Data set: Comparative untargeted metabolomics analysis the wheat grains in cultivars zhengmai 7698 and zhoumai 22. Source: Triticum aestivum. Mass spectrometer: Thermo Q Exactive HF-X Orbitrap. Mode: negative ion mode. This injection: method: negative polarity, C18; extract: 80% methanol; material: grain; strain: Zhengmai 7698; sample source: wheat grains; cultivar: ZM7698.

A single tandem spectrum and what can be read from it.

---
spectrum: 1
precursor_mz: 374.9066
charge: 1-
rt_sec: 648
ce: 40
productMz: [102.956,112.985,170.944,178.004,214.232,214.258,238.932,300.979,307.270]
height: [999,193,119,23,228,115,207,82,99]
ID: Reads as inorganic or metal-containing ion. Confidence 0.80.
